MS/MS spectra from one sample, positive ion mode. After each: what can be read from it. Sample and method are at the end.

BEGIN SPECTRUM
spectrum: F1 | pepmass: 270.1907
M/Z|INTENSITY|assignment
166.1224|5.9|C10H16NO+
183.1495|33.1|C10H19N2O+ loss of C2H5N3O
211.1444|100.0|C11H19N2O2+ loss of CH5N3
212.1481|13.4|
253.1643|14.5|C12H21N4O2+ loss of NH3
270.1924|21.4|C12H24N5O2+ (precursor)
END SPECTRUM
[M+H]+ of C12H23N5O2; a weak lead is cyclo(L-Leu-Arg), CC(C)CC1NC(=O)C(CCCNC(=N)N)NC1=O or something close to it. Likely class: Carboxylic acids and derivatives. It comes off at 1.8 min.
Candidates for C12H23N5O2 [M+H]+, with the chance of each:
  cyclo(L-Leu-Arg), CC(C)CC1NC(=O)C(CCCNC(=N)N)NC1=O 0.36
  CCC(C)C1NC(=O)C(CCCNC(=N)N)NC1=O (in silico) 0.08
  something else 0.56

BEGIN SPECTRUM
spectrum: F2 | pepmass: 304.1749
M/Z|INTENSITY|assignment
172.1130|4.1|C12H14N+
200.1068|12.3|C13H14NO+
201.1113|3.4|
217.1335|43.1|C13H17N2O+ loss of C2H5N3O
218.1344|6.2|
218.7571|3.4|
245.1286|100.0|C14H17N2O2+ loss of CH5N3
246.1307|21.8|
255.1435|3.4|
259.1573|4.4|
287.1494|5.2|C15H19N4O2+ loss of NH3
304.1762|33.4|C15H22N5O2+ (precursor)
END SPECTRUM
[M+H]+ of C15H21N5O2; probably N=C(N)NCCCC1NC(=O)C(Cc2ccccc2)NC1=O or a near isomer. Likely class: Carboxylic acids and derivatives. It comes off at 1.9 min.
Candidates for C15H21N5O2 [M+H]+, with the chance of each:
  N=C(N)NCCCC1NC(=O)C(Cc2ccccc2)NC1=O 0.73
  something else 0.27

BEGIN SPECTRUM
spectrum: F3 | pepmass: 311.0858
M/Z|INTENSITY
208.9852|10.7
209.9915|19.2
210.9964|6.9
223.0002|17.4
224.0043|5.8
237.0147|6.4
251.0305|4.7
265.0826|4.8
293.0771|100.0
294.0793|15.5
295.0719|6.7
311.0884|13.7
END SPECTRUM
Losses from the precursor: H2O to 293.0771. Formula candidates: C11H20O8P+ (score 0.37, explains 71%); C16H16NaO5+ (score 0.12, explains 71%). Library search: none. It comes off at 12.1 min.

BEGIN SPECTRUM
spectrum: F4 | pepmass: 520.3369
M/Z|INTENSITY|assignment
184.0735|100.0|C5H15NO4P+
185.0774|9.1|
258.1095|14.0|C8H21NO6P+
337.2729|12.2|C21H37O3+
443.2579|4.5|C23H40O6P+ loss of C3H11NO
502.3286|15.4|C26H49NO6P+ loss of H2O
503.3291|6.7|
520.3380|99.3|C26H51NO7P+ (precursor)
END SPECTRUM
C26H51NO7P+; most likely C26H50NO7P as [M+H]+. No structure assigned. Likely class: Glycerophospholipids. It comes off at 12.4 min.

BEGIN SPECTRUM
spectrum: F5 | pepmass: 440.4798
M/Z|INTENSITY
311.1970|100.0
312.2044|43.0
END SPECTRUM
Tentative composition C29H62NO+. It comes off at 12.6 min.

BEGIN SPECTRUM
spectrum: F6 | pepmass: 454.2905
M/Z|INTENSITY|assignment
282.2814|2.6|
284.1665|3.0|C18H22NO2+
325.2119|11.4|C20H30NaO2+
392.2299|2.9|
432.3074|3.1|
433.3177|2.3|
454.2910|100.0|C26H41NNaO4+ (precursor)
END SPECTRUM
[M+Na]+ of C26H41NO4; probably Pellasoren A, CCC=C(OC)C(=O)NC(C)C=C(C)C=C(C)C=CCC(C)C1OC(=O)C(C)CC1C or a near isomer. It comes off at 13.1 min.
Candidates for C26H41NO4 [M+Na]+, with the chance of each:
  Pellasoren A, CCC=C(OC)C(=O)NC(C)C=C(C)C=C(C)C=CCC(C)C1OC(=O)C(C)CC1C 0.36
  CC(=O)C1CCC2C3CCC4CC(O)C(N5CCOC(C)C5)CC4(C)C3C(=O)CC12C 0.11
  CC(=O)C1C(C)CC2C3CCC4CC(O)C(N5CCOCC5)CC4(C)C3C(=O)CC21C 0.03
  something else 0.50

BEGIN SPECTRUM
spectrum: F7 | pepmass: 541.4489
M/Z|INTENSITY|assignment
195.1170|4.2|C15H15+
337.2640|82.5|C23H33N2+
338.2667|30.6|
339.2661|4.9|
489.8395|4.8|
497.3429|4.6|
530.3480|4.1|
541.4498|100.0|C38H57N2+ (precursor)
END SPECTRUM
Tentative composition C38H57N2+. It comes off at 15.2 min.
Candidates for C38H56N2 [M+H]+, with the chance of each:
  Sandacrabin A, CC(C)=CCCC(C)=CCCC(C)=CCn1c(C=C(C)CCC=C(C)CCC=C(C)C)nc2cc(C)c(C)cc21 0.16
  something else 0.84

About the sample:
Organism: Sorangium cellulosum
Mass spectrometer: maXis 4G
Study design: Method development for SPL-MS2, a data acquisition approach for LC-MS2 of myxobacterial extracts, compared with standard auto-MS2. Two Sorangium cellulosum strains were grown in several media, and extracts pooled from three biological replicates were measured in technical triplicate, together with medium blanks.
Method: auto-MS2
Medium: H medium
Extract: culture extract
Strain: So ce38
Project: Sorangium cellulosum So ce38 and So ceGT47, various media, auto-MS2 and SPL-MS2
Repository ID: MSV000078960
